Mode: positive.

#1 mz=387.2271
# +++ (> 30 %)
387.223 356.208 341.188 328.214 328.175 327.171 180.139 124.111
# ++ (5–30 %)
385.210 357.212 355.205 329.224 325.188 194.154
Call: Best ion formula, uncertain: C22H31N2O4+. Estimated probability 0.55. Eluted at 3.8 min.
Peaks:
- 124.111 C8H14N+
- 180.139 C11H18NO+
- 194.154 C12H20NO+
- 325.188 C20H25N2O2+ (C2H6O2 lost)
- 327.171 C19H23N2O3+ (C3H8O lost)
- 329.224 C20H29N2O2+ (C2H2O2 lost)
- 341.188 C20H25N2O3+ (C2H6O lost)
- 387.223 C22H31N2O4+ precursor

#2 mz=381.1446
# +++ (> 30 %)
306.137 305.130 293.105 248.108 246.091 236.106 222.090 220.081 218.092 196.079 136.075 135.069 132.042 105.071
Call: Unknown. Eluted at 3.8 min.

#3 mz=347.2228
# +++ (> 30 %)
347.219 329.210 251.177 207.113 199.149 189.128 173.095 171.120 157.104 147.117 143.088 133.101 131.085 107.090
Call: Best ion formula, uncertain: C21H31O4+. Some main peaks are unassigned, so the spectrum may be mixed. Eluted at 3.9 min.

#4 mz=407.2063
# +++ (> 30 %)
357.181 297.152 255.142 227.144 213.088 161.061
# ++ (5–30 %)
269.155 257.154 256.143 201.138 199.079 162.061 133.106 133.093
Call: Mass differences fit C6H12O6 to 227.144. Eluted at 3.9 min.

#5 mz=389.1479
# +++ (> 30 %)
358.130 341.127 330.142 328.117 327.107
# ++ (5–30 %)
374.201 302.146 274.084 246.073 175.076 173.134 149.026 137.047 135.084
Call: Ion C21H22N2NaO4+, likely [M+Na]+ of C21H22N2O4; structure open. Another ion of the same compound would help confirm this. Estimated probability 0.87. Eluted at 3.9 min.
Peaks:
- 175.076 C11H11O2+
- 246.073 C11H13NNaO4+
- 327.107 C19H16N2NaO2+ (C2H6O2 lost)
- 341.127 C20H18N2NaO2+ (CH4O2 lost)

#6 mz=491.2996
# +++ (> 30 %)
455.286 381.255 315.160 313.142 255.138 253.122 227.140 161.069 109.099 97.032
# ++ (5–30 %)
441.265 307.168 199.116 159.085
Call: Best ion formula, uncertain: C28H43O7+. The call may need more than this one scan. Some main peaks are unassigned, so the spectrum may be mixed. Eluted at 4.0 min.

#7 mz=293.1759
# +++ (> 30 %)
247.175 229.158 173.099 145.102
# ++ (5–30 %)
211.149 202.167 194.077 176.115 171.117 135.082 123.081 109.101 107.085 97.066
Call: Best ion formula, uncertain: C17H25O4+. Eluted at 4.1 min.

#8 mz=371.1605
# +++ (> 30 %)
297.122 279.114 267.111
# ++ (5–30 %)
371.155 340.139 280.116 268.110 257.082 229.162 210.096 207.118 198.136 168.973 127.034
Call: Best ion formula, uncertain: C20H23N2O5+. Estimated probability 0.57. Eluted at 4.2 min.
Peaks:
- 207.118 C16H15+
- 257.082 C15H13O4+
- 267.111 C16H15N2O2+
- 279.114 C17H15N2O2+ (C3H8O3 lost)
- 297.122 C17H17N2O3+ (C3H6O2 lost)
- 371.155 C20H23N2O5+ precursor

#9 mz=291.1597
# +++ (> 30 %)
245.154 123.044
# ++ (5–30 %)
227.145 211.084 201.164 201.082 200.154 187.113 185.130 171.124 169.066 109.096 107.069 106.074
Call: Best ion formula, uncertain: C17H23O4+. Estimated probability 0.81. Eluted at 4.3 min.
Peaks:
- 107.069 C4H11O3+
- 123.044 C7H7O2+
- 187.113 C13H15O+
- 201.164 C15H21+ (C2H2O4 lost)
- 245.154 C16H21O2+ (CH2O2 lost)

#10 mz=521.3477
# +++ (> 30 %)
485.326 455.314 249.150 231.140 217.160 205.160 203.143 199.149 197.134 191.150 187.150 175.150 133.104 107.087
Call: Best ion formula, uncertain: C30H49O7+. Eluted at 4.3 min.

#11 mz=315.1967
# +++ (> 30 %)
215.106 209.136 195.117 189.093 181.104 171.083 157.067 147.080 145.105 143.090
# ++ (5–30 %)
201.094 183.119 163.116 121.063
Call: No confident match or formula. Eluted at 4.4 min.

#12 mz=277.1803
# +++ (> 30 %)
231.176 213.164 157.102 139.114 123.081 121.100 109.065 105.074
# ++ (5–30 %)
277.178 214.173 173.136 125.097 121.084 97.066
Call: Ion formula C17H25O3+; adduct and structure open. A better scan would help confirm this. Eluted at 4.5 min.

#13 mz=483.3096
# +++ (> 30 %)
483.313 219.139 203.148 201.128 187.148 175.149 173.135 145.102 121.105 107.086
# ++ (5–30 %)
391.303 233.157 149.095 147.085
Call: Ion formula C30H43O5+; adduct and structure open. A better scan would help confirm this. Estimated probability 0.94. Eluted at 4.6 min.
Peaks:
- 107.086 C8H11+
- 145.102 C11H13+
- 149.095 C10H13O+
- 175.149 C13H19+
- 187.148 C14H19+
- 201.128 C14H17O+
- 219.139 C14H19O2+
- 483.313 C30H43O5+ precursor

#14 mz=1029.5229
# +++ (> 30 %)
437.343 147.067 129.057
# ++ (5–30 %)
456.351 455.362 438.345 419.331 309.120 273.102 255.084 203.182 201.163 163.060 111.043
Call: Ion C51H81O21+, likely [M+H]+ of C51H80O21; structure open. Eluted at 4.7 min.

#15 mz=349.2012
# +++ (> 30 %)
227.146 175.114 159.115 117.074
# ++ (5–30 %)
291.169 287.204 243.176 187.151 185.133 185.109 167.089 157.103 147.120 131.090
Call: Ion C20H29O5+, likely [M+H]+ of C20H28O5; structure open. Some main peaks are unassigned, so the spectrum may be mixed. Eluted at 4.9 min.

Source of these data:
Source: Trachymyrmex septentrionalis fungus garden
Acquired on: maXis
Material: fungus garden
Extract: DCM:MeOH 2:1
Method: C18 UHPLC, maXis Q-TOF ESI
Data set: 20180213 NSF FGA metadata MassIVE
